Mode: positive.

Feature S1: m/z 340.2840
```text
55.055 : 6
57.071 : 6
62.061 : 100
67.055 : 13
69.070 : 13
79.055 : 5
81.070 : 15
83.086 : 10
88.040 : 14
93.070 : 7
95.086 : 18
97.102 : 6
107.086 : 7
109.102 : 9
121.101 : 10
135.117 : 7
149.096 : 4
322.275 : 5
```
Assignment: Tentatively the lipid NAE 18:1;O2 (C20H39NO4, [M+H-H2O]+). Elutes at 15.9 min.
Peaks: 55.055 = C4H7+; 57.071 = C4H9+; 62.061 = C2H8NO+; 67.055 = C5H7+; 69.070 = C5H9+; 79.055 = C6H7+; 81.070 = C6H9+; 83.086 = C6H11+; 88.040 = C3H6NO2+; 93.070 = C7H9+; 95.086 = C7H11+; 97.102 = C7H13+; 107.086 = C8H11+; 109.102 = C8H13+; 121.101 = C9H13+; 135.117 = C10H15+; 149.096 = C10H13O+; 322.275 = C20H36NO2+ loss of H2O

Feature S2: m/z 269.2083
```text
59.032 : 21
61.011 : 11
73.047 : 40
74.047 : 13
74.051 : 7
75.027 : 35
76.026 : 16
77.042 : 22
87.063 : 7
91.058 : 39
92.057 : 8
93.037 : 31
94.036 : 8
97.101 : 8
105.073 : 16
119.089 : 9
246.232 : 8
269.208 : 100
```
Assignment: No confident formula. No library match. Elutes at 15.9 min.

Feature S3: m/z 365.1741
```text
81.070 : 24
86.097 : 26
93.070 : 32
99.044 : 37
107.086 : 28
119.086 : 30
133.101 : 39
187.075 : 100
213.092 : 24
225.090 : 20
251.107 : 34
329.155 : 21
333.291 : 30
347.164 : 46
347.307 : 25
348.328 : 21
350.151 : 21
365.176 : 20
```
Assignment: Precursor loses H2O to 347.164, 2 H2O to 329.155. Low-mass fragments fit 133.101 C10H13+, 119.086 C9H11+, 107.086 C8H11+, 99.044 C5H7O2+, 93.070 C7H9+, 86.097 C5H12N+, 81.070 C6H9+. Tentative formulas, best first: C15H29N2O6S+ (score 0.15, explains 74%). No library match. Elutes at 16.0 min.

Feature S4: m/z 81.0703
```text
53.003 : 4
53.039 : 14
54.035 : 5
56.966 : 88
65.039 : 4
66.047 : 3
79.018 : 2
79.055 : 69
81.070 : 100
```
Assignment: Precursor loses C2H4 to 53.039. Low-mass fragments fit 79.055 C6H7+. No confident formula. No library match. Elutes at 16.0 min.

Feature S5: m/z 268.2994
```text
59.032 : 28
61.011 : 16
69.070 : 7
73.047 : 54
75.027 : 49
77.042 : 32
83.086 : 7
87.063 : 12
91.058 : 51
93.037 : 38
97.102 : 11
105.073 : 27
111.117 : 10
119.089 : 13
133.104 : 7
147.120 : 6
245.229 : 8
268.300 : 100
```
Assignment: Best ion formula, uncertain: C18H38N+. Some main peaks are unassigned, so the spectrum may be mixed. Elutes at 16.0 min.

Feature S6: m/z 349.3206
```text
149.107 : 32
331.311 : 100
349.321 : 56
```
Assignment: Likely formula C22H40N2O ([M+H]+, ion C22H41N2O+). Elutes at 16.1 min.

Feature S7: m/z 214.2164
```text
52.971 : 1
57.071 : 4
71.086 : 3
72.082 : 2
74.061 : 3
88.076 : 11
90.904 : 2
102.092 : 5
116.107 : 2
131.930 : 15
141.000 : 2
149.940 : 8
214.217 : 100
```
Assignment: Likely formula C13H27NO ([M+H]+, ion C13H28NO+). Elutes at 16.3 min.
Peaks: 57.071 = C4H9+; 71.086 = C5H11+; 72.082 = C4H10N+; 74.061 = C3H8NO+; 88.076 = C4H10NO+; 102.092 = C5H12NO+; 116.107 = C6H14NO+ loss of C7H14; 214.217 = C13H28NO+ (precursor)
Structure candidates for C13H27NO [M+H]+, most likely first: 0.50 Tridecanamide, CCCCCCCCCCCCC(N)=O; 0.50 none of these

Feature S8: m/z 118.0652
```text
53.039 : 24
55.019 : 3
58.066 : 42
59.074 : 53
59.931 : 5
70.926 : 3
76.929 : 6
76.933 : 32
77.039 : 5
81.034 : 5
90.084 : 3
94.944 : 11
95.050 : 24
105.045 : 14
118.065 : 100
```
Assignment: Ion formula C8H8N+; adduct and structure open. Elutes at 16.3 min.

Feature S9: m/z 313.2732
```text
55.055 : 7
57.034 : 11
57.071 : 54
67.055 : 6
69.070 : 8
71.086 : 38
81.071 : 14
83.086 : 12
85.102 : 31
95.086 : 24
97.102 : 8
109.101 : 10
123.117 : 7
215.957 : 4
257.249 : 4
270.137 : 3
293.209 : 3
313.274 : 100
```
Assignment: Tentatively the lipid MG 16:0 (C19H38O4, [M+H-H2O]+). Elutes at 16.4 min.
Peaks: 55.055 = C4H7+; 57.034 = C3H5O+; 57.071 = C4H9+; 67.055 = C5H7+; 69.070 = C5H9+; 71.086 = C5H11+; 81.071 = C6H9+; 83.086 = C6H11+; 85.102 = C6H13+; 95.086 = C7H11+; 97.102 = C7H13+; 109.101 = C8H13+; 123.117 = C9H15+; 257.249 = C16H33O2+ loss of C3H4O; 313.274 = C19H37O3+ (precursor)

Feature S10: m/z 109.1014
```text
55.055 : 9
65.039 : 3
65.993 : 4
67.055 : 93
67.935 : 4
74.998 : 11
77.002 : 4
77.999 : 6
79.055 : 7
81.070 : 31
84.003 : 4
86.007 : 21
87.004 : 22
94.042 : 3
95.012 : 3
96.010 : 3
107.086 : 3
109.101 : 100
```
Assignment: Best ion formula, uncertain: C8H13+. May be an in-source fragment. Elutes at 16.4 min.
Peaks: 55.055 = C4H7+ loss of C4H6; 67.055 = C5H7+ loss of C3H6; 79.055 = C6H7+ loss of C2H6; 81.070 = C6H9+ loss of C2H4; 109.101 = C8H13+ (precursor)

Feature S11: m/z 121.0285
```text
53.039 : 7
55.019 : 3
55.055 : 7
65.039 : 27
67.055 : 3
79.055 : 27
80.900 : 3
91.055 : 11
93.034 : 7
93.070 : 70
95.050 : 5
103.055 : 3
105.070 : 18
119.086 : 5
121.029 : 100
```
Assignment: Ion formula C7H5O2+; adduct and structure open. Elutes at 16.5 min.

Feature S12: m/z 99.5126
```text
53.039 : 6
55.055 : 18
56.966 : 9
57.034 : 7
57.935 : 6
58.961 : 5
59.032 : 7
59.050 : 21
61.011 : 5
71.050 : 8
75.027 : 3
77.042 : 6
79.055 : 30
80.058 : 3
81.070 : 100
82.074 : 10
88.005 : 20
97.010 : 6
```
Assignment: No confident formula. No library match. Elutes at 16.5 min.

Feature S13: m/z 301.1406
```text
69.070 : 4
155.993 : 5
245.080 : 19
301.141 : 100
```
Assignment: Likely formula C16H22O4 ([M+Na]+, ion C16H22NaO4+). Elutes at 16.6 min.
Peaks: 69.070 = C5H9+; 245.080 = C12H14NaO4+ loss of C4H8; 301.141 = C16H22NaO4+ (precursor)

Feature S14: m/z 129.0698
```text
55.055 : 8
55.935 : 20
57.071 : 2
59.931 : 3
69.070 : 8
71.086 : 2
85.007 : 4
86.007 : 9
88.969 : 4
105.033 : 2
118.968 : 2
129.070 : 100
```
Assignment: Best ion formula, uncertain: C10H9+. Elutes at 16.6 min.

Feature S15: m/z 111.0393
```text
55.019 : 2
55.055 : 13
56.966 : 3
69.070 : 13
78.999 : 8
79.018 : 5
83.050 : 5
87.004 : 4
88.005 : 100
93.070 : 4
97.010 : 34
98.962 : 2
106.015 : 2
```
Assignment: No confident formula. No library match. Elutes at 16.6 min.

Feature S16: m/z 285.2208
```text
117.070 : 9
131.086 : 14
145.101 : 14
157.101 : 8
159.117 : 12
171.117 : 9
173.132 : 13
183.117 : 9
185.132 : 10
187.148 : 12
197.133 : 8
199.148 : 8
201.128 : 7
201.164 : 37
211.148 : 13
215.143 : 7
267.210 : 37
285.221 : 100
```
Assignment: Ion formula C20H29O+; adduct and structure open. Elutes at 16.7 min.
Peaks: 117.070 = C9H9+; 131.086 = C10H11+; 145.101 = C11H13+; 157.101 = C12H13+; 159.117 = C12H15+; 171.117 = C13H15+; 173.132 = C13H17+; 183.117 = C14H15+; 185.132 = C14H17+; 187.148 = C14H19+ loss of C6H10O; 197.133 = C15H17+ loss of C5H12O; 199.148 = C15H19+ loss of C5H10O; 201.128 = C14H17O+ loss of C6H12; 201.164 = C15H21+ loss of C5H8O; 211.148 = C16H19+ loss of C4H10O; 215.143 = C15H19O+ loss of C5H10; 285.221 = C20H29O+ (precursor)

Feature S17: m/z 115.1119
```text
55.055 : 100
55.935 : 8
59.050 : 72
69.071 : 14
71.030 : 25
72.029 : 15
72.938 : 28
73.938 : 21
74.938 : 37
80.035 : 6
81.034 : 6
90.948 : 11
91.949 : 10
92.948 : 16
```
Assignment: Likely formula C7H14O ([M+H]+, ion C7H15O+). Elutes at 16.7 min.
Peaks: 55.055 = C4H7+ loss of C3H8O; 59.050 = C3H7O+ loss of C4H8; 69.071 = C5H9+ loss of C2H6O
Structure candidates for C7H14O [M+H]+, most likely first: 0.20 5-Methyl-2-hexanone, CC(=O)CCC(C)C; 0.09 Heptanal, CCCCCCC=O; 0.06 4-methyl-2-hexanone, CCC(C)CC(C)=O; 0.05 3-Heptanone, CCCCC(=O)CC; 0.03 5-Methylhexan-3-one, CCC(=O)CC(C)C; 0.57 none of these

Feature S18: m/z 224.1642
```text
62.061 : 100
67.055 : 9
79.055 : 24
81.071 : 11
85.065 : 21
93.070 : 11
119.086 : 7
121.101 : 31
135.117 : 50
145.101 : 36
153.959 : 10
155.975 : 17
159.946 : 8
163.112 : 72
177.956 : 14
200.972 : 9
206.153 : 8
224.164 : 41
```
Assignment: Tentatively the lipid NAE 11:3 (C13H21NO2, [M+H]+). Elutes at 16.7 min.
Peaks: 62.061 = C2H8NO+; 67.055 = C5H7+; 79.055 = C6H7+; 81.071 = C6H9+; 85.065 = C5H9O+; 93.070 = C7H9+; 119.086 = C9H11+; 121.101 = C9H13+; 135.117 = C10H15+ loss of C3H7NO2; 145.101 = C11H13+ loss of C2H9NO2; 163.112 = C11H15O+ loss of C2H7NO; 224.164 = C13H22NO2+ (precursor)

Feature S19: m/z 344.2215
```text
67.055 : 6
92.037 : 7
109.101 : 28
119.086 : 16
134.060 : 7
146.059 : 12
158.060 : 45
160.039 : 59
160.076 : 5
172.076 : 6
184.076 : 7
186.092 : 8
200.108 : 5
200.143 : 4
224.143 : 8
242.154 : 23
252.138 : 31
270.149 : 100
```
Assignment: Best ion formula, uncertain: C21H30NO3+. Elutes at 16.7 min.
Peaks: 67.055 = C5H7+; 109.101 = C8H13+; 119.086 = C9H11+; 134.060 = C8H8NO+; 158.060 = C10H8NO+; 160.039 = C9H6NO2+; 160.076 = C10H10NO+; 172.076 = C11H10NO+; 184.076 = C12H10NO+; 186.092 = C12H12NO+; 200.108 = C13H14NO+; 224.143 = C16H18N+; 242.154 = C16H20NO+; 270.149 = C17H20NO2+ loss of C4H10O

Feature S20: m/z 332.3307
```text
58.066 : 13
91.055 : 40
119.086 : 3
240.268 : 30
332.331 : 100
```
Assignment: [M]+ of C23H42N; probably Benzyl-dimethyl-tetradecylammonium, CCCCCCCCCCCCCC[N+](C)(C)Cc1ccccc1 or a near isomer. Class: Benzene and substituted derivatives. Elutes at 16.7 min.
Peaks: 58.066 = C3H8N+; 91.055 = C7H7+; 119.086 = C9H11+; 240.268 = C16H34N+ loss of C7H8; 332.331 = C23H42N+ (precursor)
Structure candidates for C23H42N [M]+, most likely first: 0.72 Benzyl-dimethyl-tetradecylammonium, CCCCCCCCCCCCCC[N+](C)(C)Cc1ccccc1; 0.28 none of these

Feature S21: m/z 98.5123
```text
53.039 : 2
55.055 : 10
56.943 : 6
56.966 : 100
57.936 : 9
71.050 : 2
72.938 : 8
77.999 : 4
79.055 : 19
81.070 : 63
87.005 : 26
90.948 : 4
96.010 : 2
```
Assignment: No confident formula. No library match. Elutes at 16.7 min.

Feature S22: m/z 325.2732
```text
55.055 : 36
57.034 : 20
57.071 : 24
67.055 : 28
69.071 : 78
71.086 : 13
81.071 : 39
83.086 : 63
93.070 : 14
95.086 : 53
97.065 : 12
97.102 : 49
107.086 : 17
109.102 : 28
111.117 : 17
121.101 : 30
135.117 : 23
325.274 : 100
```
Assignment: Low-mass fragments fit 135.117 C10H15+, 121.101 C9H13+, 111.117 C8H15+, 109.102 C8H13+, 107.086 C8H11+, 97.102 C7H13+, 97.065 C6H9O+, 95.086 C7H11+, 93.070 C7H9+, 83.086 C6H11+, 81.071 C6H9+, 71.086 C5H11+, 69.071 C5H9+, 67.055 C5H7+. No confident formula. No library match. Elutes at 16.7 min.

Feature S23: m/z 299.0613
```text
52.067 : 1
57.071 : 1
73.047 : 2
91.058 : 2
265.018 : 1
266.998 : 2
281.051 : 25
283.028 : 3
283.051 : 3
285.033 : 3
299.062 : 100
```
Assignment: Best ion formula, uncertain: C20H12OP+. May be an in-source fragment. Elutes at 16.9 min.

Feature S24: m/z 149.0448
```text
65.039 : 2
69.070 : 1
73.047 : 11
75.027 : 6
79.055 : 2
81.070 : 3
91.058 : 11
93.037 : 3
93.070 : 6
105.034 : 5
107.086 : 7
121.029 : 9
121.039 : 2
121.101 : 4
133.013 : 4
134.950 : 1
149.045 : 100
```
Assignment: The ion at 75.027 would be the monomer if this is a proton-bound dimer. Low-mass fragments fit 79.055 C6H7+. No confident formula. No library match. Elutes at 16.9 min.

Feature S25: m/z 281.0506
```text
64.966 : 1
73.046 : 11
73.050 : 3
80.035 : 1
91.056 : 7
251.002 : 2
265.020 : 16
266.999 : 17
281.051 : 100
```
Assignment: Reads as siloxane background ion. Elutes at 16.9 min.

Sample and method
Source: Caenorhabditis elegans
MS platform: Q Exactive HF
Preparation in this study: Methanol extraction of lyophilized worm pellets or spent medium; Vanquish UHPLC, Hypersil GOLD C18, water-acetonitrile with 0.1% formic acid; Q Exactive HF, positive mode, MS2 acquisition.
Sample: material: spent medium (exo-metabolome); method: MS2 acquisition: top5; genotype: wild type (N2)
Dataset: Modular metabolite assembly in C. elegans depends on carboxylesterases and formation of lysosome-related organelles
